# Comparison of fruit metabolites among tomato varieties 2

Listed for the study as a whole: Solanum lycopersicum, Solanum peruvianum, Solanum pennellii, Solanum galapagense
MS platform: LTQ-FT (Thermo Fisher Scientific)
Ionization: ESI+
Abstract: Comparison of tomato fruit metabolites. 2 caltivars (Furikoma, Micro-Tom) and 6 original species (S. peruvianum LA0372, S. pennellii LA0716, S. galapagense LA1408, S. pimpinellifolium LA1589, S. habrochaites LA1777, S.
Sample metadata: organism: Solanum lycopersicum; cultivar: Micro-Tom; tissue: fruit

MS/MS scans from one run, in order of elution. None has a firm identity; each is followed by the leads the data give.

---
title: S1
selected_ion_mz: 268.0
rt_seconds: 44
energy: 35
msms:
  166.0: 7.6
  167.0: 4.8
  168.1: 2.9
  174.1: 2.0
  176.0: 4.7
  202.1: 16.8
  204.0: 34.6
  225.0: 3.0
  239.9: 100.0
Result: Reads as inorganic or metal-containing ion. This scan alone may not settle the call. Estimated probability 0.78.

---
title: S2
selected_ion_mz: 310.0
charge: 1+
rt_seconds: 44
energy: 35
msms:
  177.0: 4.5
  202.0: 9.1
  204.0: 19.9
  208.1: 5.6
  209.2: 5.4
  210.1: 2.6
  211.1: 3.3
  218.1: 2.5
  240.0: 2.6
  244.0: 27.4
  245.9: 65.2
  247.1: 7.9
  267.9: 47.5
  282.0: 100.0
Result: Reads as inorganic or metal-containing ion. This scan alone may not settle the call. Estimated probability 0.78.

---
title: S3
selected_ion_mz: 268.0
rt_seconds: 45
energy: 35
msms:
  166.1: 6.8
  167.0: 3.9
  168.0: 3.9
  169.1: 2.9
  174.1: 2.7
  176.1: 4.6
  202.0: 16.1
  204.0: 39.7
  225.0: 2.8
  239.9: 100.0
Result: Reads as inorganic or metal-containing ion. This scan alone may not settle the call. Estimated probability 0.78.

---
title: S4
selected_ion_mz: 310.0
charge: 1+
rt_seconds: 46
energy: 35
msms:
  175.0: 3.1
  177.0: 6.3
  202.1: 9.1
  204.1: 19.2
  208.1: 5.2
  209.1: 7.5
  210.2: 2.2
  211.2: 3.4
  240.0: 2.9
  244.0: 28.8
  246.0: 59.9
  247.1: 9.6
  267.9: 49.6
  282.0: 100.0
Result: Reads as inorganic or metal-containing ion. This scan alone may not settle the call. Estimated probability 0.78.

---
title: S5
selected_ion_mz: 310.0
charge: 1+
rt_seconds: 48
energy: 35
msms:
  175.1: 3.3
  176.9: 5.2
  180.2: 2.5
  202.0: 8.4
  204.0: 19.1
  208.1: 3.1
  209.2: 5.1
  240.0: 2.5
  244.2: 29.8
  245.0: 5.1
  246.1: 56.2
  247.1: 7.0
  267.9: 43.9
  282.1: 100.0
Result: Reads as inorganic or metal-containing ion. This scan alone may not settle the call. Estimated probability 0.78.

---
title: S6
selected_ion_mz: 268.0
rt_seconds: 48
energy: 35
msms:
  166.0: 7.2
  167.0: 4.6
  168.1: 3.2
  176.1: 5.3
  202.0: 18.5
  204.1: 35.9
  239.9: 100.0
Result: Reads as inorganic or metal-containing ion. This scan alone may not settle the call. Estimated probability 0.78.

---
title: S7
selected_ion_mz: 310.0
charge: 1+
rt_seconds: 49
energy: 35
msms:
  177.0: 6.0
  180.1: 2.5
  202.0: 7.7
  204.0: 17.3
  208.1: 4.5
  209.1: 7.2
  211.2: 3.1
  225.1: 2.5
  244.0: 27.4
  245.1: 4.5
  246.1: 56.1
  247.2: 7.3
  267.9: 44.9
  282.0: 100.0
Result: Reads as inorganic or metal-containing ion. This scan alone may not settle the call. Estimated probability 0.78.

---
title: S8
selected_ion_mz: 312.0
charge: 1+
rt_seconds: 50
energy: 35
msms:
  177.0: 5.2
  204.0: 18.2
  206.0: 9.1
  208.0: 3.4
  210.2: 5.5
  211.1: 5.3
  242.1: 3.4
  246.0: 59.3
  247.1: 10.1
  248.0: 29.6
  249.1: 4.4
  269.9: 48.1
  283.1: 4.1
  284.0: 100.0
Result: Reads as inorganic or metal-containing ion. This scan alone may not settle the call. Estimated probability 0.78.

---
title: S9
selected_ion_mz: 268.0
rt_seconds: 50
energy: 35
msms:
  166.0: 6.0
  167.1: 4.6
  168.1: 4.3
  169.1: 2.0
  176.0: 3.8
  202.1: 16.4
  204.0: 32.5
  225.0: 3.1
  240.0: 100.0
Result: Reads as inorganic or metal-containing ion. This scan alone may not settle the call. Estimated probability 0.78.

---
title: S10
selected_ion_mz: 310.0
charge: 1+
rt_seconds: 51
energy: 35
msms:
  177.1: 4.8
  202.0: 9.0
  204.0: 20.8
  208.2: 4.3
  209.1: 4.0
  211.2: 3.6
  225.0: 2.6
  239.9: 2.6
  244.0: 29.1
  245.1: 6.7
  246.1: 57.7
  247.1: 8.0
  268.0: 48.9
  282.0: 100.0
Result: Reads as inorganic or metal-containing ion. This scan alone may not settle the call. Estimated probability 0.78.

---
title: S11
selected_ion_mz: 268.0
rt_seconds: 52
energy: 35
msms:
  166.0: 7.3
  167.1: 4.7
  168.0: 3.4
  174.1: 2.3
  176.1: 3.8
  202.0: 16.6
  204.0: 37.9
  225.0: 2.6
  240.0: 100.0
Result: Reads as inorganic or metal-containing ion. This scan alone may not settle the call. Estimated probability 0.78.

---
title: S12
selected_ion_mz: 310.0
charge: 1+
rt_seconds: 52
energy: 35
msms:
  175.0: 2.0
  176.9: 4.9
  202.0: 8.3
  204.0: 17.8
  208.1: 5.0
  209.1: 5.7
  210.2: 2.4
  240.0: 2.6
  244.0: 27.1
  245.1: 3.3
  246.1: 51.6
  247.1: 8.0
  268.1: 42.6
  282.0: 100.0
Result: Reads as inorganic or metal-containing ion. This scan alone may not settle the call. Estimated probability 0.78.

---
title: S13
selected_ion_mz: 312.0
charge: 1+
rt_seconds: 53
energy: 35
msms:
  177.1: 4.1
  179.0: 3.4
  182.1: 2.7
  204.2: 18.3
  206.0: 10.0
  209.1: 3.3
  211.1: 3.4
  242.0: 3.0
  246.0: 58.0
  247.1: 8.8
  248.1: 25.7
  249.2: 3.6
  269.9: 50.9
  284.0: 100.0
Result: Reads as inorganic or metal-containing ion. This scan alone may not settle the call. Estimated probability 0.78.

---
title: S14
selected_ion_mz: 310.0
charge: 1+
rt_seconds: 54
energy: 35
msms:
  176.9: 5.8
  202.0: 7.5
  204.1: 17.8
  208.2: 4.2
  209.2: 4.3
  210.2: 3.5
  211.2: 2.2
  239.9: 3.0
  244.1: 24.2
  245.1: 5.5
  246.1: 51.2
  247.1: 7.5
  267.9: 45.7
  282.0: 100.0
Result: Reads as inorganic or metal-containing ion. This scan alone may not settle the call. Estimated probability 0.78.

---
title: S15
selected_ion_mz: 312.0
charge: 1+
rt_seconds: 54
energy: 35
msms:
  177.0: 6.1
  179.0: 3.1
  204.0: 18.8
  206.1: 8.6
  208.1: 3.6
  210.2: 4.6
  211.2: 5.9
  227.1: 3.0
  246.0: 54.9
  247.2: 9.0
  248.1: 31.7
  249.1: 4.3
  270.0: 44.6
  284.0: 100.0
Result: Reads as inorganic or metal-containing ion. This scan alone may not settle the call. Estimated probability 0.78.
